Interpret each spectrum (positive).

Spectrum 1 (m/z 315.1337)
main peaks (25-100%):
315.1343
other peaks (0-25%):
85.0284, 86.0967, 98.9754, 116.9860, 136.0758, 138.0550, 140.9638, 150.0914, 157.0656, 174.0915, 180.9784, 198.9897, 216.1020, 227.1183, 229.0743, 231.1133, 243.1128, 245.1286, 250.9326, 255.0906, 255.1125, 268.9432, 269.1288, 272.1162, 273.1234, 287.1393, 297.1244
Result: Neutral losses: H2O to 297.1244, CO to 287.1393, CH2O2 to 269.1288, C2H4O2 to 255.1125. Ion formula probably C17H19N2O4+. The call may need more than this one scan. (p = 0.79).

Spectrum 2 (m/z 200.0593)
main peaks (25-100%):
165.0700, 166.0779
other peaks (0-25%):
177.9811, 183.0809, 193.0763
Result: Probably not a sample metabolite as such: calcium adduct ion, CaC8H13N2Na+. (p = 0.70).

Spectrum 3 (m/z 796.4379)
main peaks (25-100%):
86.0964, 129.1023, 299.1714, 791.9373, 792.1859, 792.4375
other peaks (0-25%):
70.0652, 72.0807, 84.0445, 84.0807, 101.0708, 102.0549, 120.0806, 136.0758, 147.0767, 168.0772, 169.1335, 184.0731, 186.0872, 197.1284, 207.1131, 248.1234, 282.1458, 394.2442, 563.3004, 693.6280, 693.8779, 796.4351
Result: Ion formula probably C44H58N7O7+. (p = 0.53).

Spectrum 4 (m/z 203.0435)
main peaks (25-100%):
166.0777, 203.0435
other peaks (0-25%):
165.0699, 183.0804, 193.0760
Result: Likely formula C13H11ClO ([M+H-H2O]+, ion C13H10Cl+). The selected precursor is its M+2 isotope peak. (p = 0.73).

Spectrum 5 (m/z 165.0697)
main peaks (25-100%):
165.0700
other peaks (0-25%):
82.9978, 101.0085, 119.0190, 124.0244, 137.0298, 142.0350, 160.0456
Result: Ion formula probably C13H9+. May be an in-source fragment.

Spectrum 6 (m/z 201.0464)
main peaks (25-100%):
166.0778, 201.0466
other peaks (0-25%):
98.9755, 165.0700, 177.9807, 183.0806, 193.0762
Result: Neutral losses: HCl to 165.0700. [M+H-H2O]+ of C13H11ClO; best candidate, uncertain: 4-Chlorobenzhydrol, OC(c1ccccc1)c1ccc(Cl)cc1. Likely class: Benzene and substituted derivatives. (p = 0.56).
Ranked candidates for C13H11ClO [M+H-H2O]+: 4-Chlorobenzhydrol, OC(c1ccccc1)c1ccc(Cl)cc1: 0.56; other: 0.44

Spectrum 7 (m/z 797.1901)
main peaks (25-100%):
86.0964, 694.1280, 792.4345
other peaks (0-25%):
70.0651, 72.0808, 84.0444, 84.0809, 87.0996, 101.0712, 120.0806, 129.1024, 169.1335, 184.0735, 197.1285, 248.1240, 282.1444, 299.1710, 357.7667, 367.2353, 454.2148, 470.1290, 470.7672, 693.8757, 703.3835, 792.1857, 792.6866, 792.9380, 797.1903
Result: By mass alone: 169.1335 C9H17N2O+, 129.1024 C6H13N2O+, 120.0806 C8H10N+, 86.0964 C5H12N+, 84.0809 C5H10N+, 84.0444 C4H6NO+, 72.0808 C4H10N+, 70.0651 C4H8N+. Often a marker: 70.0651 (proline immonium); isomers are possible.

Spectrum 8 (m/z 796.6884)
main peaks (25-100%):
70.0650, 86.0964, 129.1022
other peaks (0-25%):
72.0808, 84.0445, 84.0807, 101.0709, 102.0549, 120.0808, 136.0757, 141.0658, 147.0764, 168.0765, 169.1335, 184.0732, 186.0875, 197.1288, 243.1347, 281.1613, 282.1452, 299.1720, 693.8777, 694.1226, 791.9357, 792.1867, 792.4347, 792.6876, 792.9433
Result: By mass alone: 169.1335 C9H17N2O+, 129.1022 C6H13N2O+, 120.0808 C8H10N+, 101.0709 C4H9N2O+, 86.0964 C5H12N+, 84.0807 C5H10N+, 84.0445 C4H6NO+, 70.0650 C4H8N+. Often a marker: 120.0808 (phenylalanine immonium), 84.0807 (lysine or pipecolate immonium), 84.0445 (glutamate or glutamine fragment); isomers are possible.
